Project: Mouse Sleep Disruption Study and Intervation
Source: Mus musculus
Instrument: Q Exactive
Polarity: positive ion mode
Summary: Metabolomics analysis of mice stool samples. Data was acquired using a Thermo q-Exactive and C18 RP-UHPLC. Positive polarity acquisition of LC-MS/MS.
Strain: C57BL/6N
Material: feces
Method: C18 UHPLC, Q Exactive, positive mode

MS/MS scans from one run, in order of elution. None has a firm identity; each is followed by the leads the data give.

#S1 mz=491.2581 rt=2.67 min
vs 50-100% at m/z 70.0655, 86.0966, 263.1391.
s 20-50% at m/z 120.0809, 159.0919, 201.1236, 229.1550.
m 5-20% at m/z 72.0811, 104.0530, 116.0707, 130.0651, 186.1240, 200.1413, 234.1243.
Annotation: Small ions: 130.0651 C9H8N+, 116.0707 C5H10NO2+, 86.0966 C5H12N+, 72.0811 C4H10N+, 70.0655 C4H8N+. Often a marker: 86.0966 (leucine or isoleucine immonium), 70.0655 (proline immonium); isomers are possible. Ranked ion formulas (unconfirmed): C26H39N2O5S+, score 0.16.

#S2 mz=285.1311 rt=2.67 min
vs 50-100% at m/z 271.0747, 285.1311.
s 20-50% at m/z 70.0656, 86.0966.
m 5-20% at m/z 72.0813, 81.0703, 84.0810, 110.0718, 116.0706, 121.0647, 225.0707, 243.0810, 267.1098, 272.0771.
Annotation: Small ions: 116.0706 C5H10NO2+, 86.0966 C5H12N+, 84.0810 C5H10N+, 81.0703 C6H9+, 72.0813 C4H10N+, 70.0656 C4H8N+. Often a marker: 86.0966 (leucine or isoleucine immonium), 84.0810 (lysine or pipecolate immonium), 70.0656 (proline immonium); isomers are possible.

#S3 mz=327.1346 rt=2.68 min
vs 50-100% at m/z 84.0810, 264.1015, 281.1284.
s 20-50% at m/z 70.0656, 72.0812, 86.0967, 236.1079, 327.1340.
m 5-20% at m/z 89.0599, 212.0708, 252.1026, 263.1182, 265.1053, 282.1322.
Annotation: Likely formula C18H18N2O4 ([M+H]+, ion C18H19N2O4+).
Peak assignments: 327.1340 = C18H19N2O4+ (precursor) | 281.1284 = C17H17N2O2+ | 264.1015 = C17H14NO2+ | 263.1182 = C17H15N2O+ | 252.1026 = C16H14NO2+ | 236.1079 = C16H14NO+ | 212.0708 = C13H10NO2+ | 86.0967 = C5H12N+ | 84.0810 = C5H10N+ | 72.0812 = C4H10N+ | 70.0656 = C4H8N+
Possible structures for C18H18N2O4 [M+H]+ (probability): NC(CCCCN1C(=O)c2cccc3cccc(c23)C1=O)C(=O)O (in silico): 18% | other: 82%

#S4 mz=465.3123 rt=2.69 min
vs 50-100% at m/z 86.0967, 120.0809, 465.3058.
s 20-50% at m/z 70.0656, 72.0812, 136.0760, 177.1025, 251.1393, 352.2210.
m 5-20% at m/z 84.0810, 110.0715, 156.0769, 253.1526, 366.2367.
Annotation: Small ions: 86.0967 C5H12N+, 84.0810 C5H10N+, 72.0812 C4H10N+, 70.0656 C4H8N+. Often a marker: 86.0967 (leucine or isoleucine immonium), 84.0810 (lysine or pipecolate immonium), 70.0656 (proline immonium); isomers are possible.

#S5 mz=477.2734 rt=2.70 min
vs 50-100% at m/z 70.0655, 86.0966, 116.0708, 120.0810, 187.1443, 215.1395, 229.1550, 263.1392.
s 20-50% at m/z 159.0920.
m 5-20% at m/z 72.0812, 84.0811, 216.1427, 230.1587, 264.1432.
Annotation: Tentative composition C21H41N4O6S+. This spectrum alone may not be enough to confirm it.
Peak assignments: 229.1550 = C11H21N2O3+ | 215.1395 = C10H19N2O3+ | 187.1443 = C9H19N2O2+ | 159.0920 = C10H11N2+ | 116.0708 = C5H10NO2+ | 86.0966 = C5H12N+ | 84.0811 = C5H10N+ | 72.0812 = C4H10N+ | 70.0655 = C4H8N+

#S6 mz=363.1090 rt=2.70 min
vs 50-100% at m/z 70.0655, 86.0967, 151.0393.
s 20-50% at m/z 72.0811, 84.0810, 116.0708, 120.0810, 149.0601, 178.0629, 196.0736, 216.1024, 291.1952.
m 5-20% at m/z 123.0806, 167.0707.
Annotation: Small ions: 116.0708 C5H10NO2+, 86.0967 C5H12N+, 84.0810 C5H10N+, 72.0811 C4H10N+, 70.0655 C4H8N+. Often a marker: 86.0967 (leucine or isoleucine immonium), 84.0810 (lysine or pipecolate immonium), 70.0655 (proline immonium); isomers are possible. Ranked ion formulas (unconfirmed): C19H15N4O4+, score 0.16.

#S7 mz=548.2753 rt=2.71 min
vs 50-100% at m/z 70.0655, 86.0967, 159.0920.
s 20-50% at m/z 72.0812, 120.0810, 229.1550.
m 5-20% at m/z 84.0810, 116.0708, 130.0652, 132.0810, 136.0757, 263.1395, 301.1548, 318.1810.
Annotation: Small ions: 132.0810 C9H10N+, 130.0652 C9H8N+, 116.0708 C5H10NO2+, 86.0967 C5H12N+, 84.0810 C5H10N+, 72.0812 C4H10N+, 70.0655 C4H8N+. Often a marker: 86.0967 (leucine or isoleucine immonium), 70.0655 (proline immonium); isomers are possible.

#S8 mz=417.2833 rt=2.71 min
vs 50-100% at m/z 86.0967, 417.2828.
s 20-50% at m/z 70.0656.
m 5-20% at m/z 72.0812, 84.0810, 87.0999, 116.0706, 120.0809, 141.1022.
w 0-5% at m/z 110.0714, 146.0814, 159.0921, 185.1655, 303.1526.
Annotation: Small ions: 146.0814 C6H12NO3+, 116.0706 C5H10NO2+, 86.0967 C5H12N+, 84.0810 C5H10N+, 72.0812 C4H10N+, 70.0656 C4H8N+. Often a marker: 86.0967 (leucine or isoleucine immonium), 84.0810 (lysine or pipecolate immonium), 70.0656 (proline immonium); isomers are possible.

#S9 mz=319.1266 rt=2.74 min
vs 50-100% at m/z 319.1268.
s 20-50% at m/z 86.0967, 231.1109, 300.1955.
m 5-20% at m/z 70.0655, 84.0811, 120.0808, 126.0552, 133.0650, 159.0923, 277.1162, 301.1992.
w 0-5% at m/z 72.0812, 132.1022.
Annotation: Likely formula C14H20N2O5 ([M+Na]+, ion C14H20N2NaO5+).
Peak assignments: 319.1268 = C14H20N2NaO5+ (precursor) | 277.1162 = C12H18N2NaO4+ | 231.1109 = C11H16N2NaO2+ | 159.0923 = C10H11N2+ | 133.0650 = C9H9O+ | 132.1022 = C6H14NO2+ | 126.0552 = C6H8NO2+ | 86.0967 = C5H12N+ | 84.0811 = C5H10N+ | 72.0812 = C4H10N+ | 70.0655 = C4H8N+

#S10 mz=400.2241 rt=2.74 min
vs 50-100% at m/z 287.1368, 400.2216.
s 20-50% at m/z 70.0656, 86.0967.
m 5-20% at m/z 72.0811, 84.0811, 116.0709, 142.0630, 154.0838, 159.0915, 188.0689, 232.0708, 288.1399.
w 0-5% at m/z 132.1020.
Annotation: Tentative composition C20H31N3NaO4+. This ion alone may not settle the call.
Peak assignments: 400.2216 = C20H31N3NaO4+ (precursor) | 287.1368 = C14H20N2NaO3+ | 188.0689 = C9H11NNaO2+ | 159.0915 = C10H11N2+ | 154.0838 = C6H13NNaO2+ | 142.0630 = C8H9NNa+ | 132.1020 = C6H14NO2+ | 116.0709 = C5H10NO2+ | 86.0967 = C5H12N+ | 84.0811 = C5H10N+ | 72.0811 = C4H10N+ | 70.0656 = C4H8N+

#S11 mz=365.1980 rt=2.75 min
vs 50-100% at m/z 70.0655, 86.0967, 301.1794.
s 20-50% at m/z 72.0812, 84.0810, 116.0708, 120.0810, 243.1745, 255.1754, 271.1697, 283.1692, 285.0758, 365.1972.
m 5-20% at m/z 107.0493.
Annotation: Ranked ion formulas (unconfirmed): C21H25N4O2+, score 0.55. Top candidate: [M+H]+ of C21H24N4O2. Assuming C21H25N4O2+: fragment formulas: 283.1692 C19H23O2+, 271.1697 C18H23O2+, 255.1754 C18H23O+, 243.1745 C17H23O+, 116.0708 C5H10NO2+, 107.0493 C7H7O+, 86.0967 C5H12N+, 84.0810 C5H10N+, 72.0812 C4H10N+, 70.0655 C4H8N+.

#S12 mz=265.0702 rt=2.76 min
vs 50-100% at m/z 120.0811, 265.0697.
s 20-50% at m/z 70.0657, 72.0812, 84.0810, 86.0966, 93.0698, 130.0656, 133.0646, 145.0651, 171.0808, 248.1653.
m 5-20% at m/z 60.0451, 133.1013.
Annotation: The ion is C12H10N4NaO2+. This ion alone may not settle the call.

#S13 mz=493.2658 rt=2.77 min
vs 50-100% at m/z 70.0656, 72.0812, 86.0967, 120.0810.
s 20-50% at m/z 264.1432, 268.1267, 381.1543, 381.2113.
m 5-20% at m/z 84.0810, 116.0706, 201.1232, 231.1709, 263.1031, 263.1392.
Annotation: Likely formula C24H36N4O7 ([M+H]+, ion C24H37N4O7+).
Peak assignments: 381.2113 = C18H29N4O5+ | 381.1543 = C17H23N3O7+• | 263.1392 = C14H19N2O3+ | 263.1031 = C13H15N2O4+ | 231.1709 = C11H23N2O3+ | 201.1232 = C9H17N2O3+ | 116.0706 = C5H10NO2+ | 86.0967 = C5H12N+ | 84.0810 = C5H10N+ | 72.0812 = C4H10N+ | 70.0656 = C4H8N+

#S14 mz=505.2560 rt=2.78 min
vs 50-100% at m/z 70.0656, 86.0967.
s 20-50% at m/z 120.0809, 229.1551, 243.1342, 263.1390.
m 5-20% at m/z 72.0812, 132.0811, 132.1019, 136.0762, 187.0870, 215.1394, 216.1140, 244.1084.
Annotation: Tentative composition C27H33N6O4+. This ion alone may not settle the call.
Peak assignments: 263.1390 = C14H19N2O3+ | 244.1084 = C13H14N3O2+ | 229.1551 = C11H21N2O3+ | 216.1140 = C12H14N3O+ | 215.1394 = C10H19N2O3+ | 187.0870 = C11H11N2O+ | 136.0762 = C8H10NO+ | 132.1019 = C6H14NO2+ | 132.0811 = C9H10N+ | 86.0967 = C5H12N+ | 72.0812 = C4H10N+ | 70.0656 = C4H8N+

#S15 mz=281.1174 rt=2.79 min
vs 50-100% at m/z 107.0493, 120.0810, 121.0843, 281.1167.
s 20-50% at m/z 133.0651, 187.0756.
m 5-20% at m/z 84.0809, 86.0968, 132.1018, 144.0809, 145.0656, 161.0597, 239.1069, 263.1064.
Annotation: Neutral losses: H2O to 263.1064. Small ions: 144.0809 C10H10N+, 86.0968 C5H12N+, 84.0809 C5H10N+.

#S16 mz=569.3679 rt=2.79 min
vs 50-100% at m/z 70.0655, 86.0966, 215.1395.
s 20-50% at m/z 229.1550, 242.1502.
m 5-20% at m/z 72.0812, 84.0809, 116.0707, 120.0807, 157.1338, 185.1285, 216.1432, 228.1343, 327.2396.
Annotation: Tentative composition C27H49N6O7+. This scan alone may not settle the call.
Peak assignments: 327.2396 = C16H31N4O3+ | 242.1502 = C11H20N3O3+ | 229.1550 = C11H21N2O3+ | 228.1343 = C10H18N3O3+ | 215.1395 = C10H19N2O3+ | 185.1285 = C9H17N2O2+ | 157.1338 = C8H17N2O+ | 116.0707 = C5H10NO2+ | 86.0966 = C5H12N+ | 84.0809 = C5H10N+ | 72.0812 = C4H10N+ | 70.0655 = C4H8N+

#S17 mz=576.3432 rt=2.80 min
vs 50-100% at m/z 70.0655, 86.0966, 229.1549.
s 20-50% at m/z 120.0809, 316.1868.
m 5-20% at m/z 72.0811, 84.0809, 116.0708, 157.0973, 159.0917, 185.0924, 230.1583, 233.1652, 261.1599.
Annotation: [M+H]+ of C29H45N5O7; a weak lead is CCC(C)C(NC(=O)C(CO)NC(=O)C1CCCN1C(=O)C(CC(C)C)NC(=O)C(N)Cc1ccccc1)C(=O)O or something close to it.
Peak assignments: 316.1868 = C14H26N3O5+ | 261.1599 = C15H21N2O2+ | 233.1652 = C14H21N2O+ | 229.1549 = C11H21N2O3+ | 185.0924 = C8H13N2O3+ | 159.0917 = C10H11N2+ | 157.0973 = C7H13N2O2+ | 116.0708 = C5H10NO2+ | 86.0966 = C5H12N+ | 84.0809 = C5H10N+ | 72.0811 = C4H10N+ | 70.0655 = C4H8N+

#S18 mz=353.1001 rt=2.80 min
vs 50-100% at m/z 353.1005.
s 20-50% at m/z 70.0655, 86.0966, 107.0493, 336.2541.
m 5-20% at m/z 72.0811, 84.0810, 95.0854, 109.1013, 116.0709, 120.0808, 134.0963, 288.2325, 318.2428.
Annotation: Small ions: 134.0963 C9H12N+, 116.0709 C5H10NO2+, 109.1013 C8H13+, 95.0854 C7H11+, 86.0966 C5H12N+, 84.0810 C5H10N+, 72.0811 C4H10N+, 70.0655 C4H8N+. Often a marker: 86.0966 (leucine or isoleucine immonium), 84.0810 (lysine or pipecolate immonium), 70.0655 (proline immonium); isomers are possible.

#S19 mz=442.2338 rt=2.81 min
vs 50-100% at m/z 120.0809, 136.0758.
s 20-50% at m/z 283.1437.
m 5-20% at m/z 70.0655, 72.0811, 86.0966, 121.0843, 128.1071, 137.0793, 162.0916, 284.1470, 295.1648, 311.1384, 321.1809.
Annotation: Likely formula C24H31N3O5 ([M+H]+, ion C24H32N3O5+).
Peak assignments: 321.1809 = C17H25N2O4+ | 311.1384 = C18H19N2O3+ | 295.1648 = C15H23N2O4+ | 283.1437 = C17H19N2O2+ | 162.0916 = C10H12NO+ | 136.0758 = C8H10NO+ | 128.1071 = C7H14NO+ | 86.0966 = C5H12N+ | 72.0811 = C4H10N+ | 70.0655 = C4H8N+
Possible structures for C24H31N3O5 [M+H]+ (probability): Tyr-Phe-Leu, CC(C)CC(NC(=O)C(Cc1ccccc1)NC(=O)C(N)Cc1ccc(O)cc1)C(=O)O: 9% | Phe-Tyr-Leu, CC(C)CC(NC(=O)C(Cc1ccc(O)cc1)NC(=O)C(N)Cc1ccccc1)C(=O)O: 8% | Phe-Tyr-Ile, CCC(C)C(NC(=O)C(Cc1ccc(O)cc1)NC(=O)C(N)Cc1ccccc1)C(=O)O: 6% | Tyr-Phe-Ile, CCC(C)C(NC(=O)C(Cc1ccccc1)NC(=O)C(N)Cc1ccc(O)cc1)C(=O)O: 4% | other: 73%

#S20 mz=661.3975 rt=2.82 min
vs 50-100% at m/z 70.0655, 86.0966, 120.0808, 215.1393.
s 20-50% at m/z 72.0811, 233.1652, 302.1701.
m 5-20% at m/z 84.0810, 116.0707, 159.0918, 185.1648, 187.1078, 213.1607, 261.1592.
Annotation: Tentative composition C33H53N6O8+. This scan alone may not settle the call.
Peak assignments: 302.1701 = C13H24N3O5+ | 261.1592 = C15H21N2O2+ | 233.1652 = C14H21N2O+ | 215.1393 = C10H19N2O3+ | 213.1607 = C11H21N2O2+ | 187.1078 = C8H15N2O3+ | 185.1648 = C10H21N2O+ | 159.0918 = C10H11N2+ | 116.0707 = C5H10NO2+ | 86.0966 = C5H12N+ | 84.0810 = C5H10N+ | 72.0811 = C4H10N+ | 70.0655 = C4H8N+

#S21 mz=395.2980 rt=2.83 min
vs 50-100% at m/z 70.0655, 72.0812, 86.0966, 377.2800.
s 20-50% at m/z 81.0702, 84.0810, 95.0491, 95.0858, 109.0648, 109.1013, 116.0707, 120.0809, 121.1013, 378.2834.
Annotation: Small ions: 121.1013 C9H13+, 116.0707 C5H10NO2+, 109.1013 C8H13+, 95.0858 C7H11+, 86.0966 C5H12N+, 84.0810 C5H10N+, 81.0702 C6H9+, 72.0812 C4H10N+, 70.0655 C4H8N+. Often a marker: 86.0966 (leucine or isoleucine immonium), 84.0810 (lysine or pipecolate immonium), 70.0655 (proline immonium); isomers are possible.

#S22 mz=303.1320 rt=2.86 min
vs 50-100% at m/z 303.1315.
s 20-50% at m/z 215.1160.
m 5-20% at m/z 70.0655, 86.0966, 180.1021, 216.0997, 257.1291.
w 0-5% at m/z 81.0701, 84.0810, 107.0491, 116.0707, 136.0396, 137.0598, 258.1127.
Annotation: Ranked ion formulas (unconfirmed): C16H19N2O4+, score 0.54. Top candidate: [M+H]+ of C16H18N2O4. Assuming C16H19N2O4+: peaks explained: 258.1127 C15H16NO3+, 257.1291 C15H17N2O2+, 180.1021 C10H14NO2+, 137.0598 C8H9O2+, 136.0396 C7H6NO2+, 116.0707 C5H10NO2+, 107.0491 C7H7O+, 86.0966 C5H12N+, 84.0810 C5H10N+, 81.0701 C6H9+, 70.0655 C4H8N+.

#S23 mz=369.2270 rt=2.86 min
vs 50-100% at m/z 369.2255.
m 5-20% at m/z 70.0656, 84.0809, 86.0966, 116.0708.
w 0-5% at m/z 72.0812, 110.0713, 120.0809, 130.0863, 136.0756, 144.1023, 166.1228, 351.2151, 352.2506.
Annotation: Small ions: 116.0708 C5H10NO2+, 86.0966 C5H12N+, 84.0809 C5H10N+, 72.0812 C4H10N+, 70.0656 C4H8N+. Often a marker: 86.0966 (leucine or isoleucine immonium), 84.0809 (lysine or pipecolate immonium), 70.0656 (proline immonium); isomers are possible.

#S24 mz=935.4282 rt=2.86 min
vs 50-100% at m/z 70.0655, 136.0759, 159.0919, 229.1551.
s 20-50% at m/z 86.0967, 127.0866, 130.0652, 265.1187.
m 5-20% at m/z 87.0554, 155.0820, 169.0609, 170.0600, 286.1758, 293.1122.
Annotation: Tentative composition C44H59N10O13+.
Peak assignments: 229.1551 = C11H21N2O3+ | 170.0600 = C11H8NO+ | 169.0609 = C7H9N2O3+ | 159.0919 = C10H11N2+ | 155.0820 = C7H11N2O2+ | 136.0759 = C8H10NO+ | 130.0652 = C9H8N+ | 127.0866 = C6H11N2O+ | 87.0554 = C3H7N2O+ | 86.0967 = C5H12N+ | 70.0655 = C4H8N+

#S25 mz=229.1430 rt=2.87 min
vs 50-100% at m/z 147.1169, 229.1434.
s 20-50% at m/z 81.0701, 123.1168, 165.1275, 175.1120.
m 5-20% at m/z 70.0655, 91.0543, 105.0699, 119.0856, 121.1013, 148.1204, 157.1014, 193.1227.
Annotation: Neutral losses: 2 H2O to 193.1227, 3 H2O to 175.1120, CH2O2 + H2O to 165.1275. Small ions: 123.1168 C9H15+, 121.1013 C9H13+, 81.0701 C6H9+, 70.0655 C4H8N+.

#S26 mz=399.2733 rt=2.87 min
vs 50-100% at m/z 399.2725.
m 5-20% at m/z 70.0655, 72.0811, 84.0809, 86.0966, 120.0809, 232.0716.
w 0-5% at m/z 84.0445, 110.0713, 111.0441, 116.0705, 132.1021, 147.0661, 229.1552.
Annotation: Small ions: 116.0705 C5H10NO2+, 86.0966 C5H12N+, 84.0809 C5H10N+, 84.0445 C4H6NO+, 72.0811 C4H10N+, 70.0655 C4H8N+. Often a marker: 86.0966 (leucine or isoleucine immonium), 84.0809 (lysine or pipecolate immonium), 70.0655 (proline immonium); isomers are possible.

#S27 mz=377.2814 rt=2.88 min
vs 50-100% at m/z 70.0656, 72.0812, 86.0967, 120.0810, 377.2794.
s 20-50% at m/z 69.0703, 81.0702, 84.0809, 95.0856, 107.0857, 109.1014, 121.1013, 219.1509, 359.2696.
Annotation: Tentative composition C22H37N2O3+. This scan alone may not settle the call.
Peak assignments: 377.2794 = C22H37N2O3+ (precursor) | 359.2696 = C22H35N2O2+ | 219.1509 = C13H19N2O+ | 121.1013 = C9H13+ | 109.1014 = C8H13+ | 107.0857 = C8H11+ | 95.0856 = C7H11+ | 86.0967 = C5H12N+ | 84.0809 = C5H10N+ | 81.0702 = C6H9+ | 72.0812 = C4H10N+ | 70.0656 = C4H8N+ | 69.0703 = C5H9+

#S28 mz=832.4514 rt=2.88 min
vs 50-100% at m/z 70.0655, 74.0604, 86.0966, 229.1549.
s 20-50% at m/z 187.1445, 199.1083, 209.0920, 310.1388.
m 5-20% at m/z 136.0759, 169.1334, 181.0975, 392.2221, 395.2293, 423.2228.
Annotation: Small ions: 86.0966 C5H12N+, 74.0604 C3H8NO+, 70.0655 C4H8N+. Often a marker: 86.0966 (leucine or isoleucine immonium), 70.0655 (proline immonium); isomers are possible.

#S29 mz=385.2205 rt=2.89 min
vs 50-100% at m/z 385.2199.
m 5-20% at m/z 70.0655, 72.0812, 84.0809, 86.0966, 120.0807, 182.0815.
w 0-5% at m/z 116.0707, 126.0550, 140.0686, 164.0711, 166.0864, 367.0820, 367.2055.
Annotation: Small ions: 116.0707 C5H10NO2+, 86.0966 C5H12N+, 84.0809 C5H10N+, 72.0812 C4H10N+, 70.0655 C4H8N+. Often a marker: 86.0966 (leucine or isoleucine immonium), 84.0809 (lysine or pipecolate immonium), 70.0655 (proline immonium); isomers are possible.
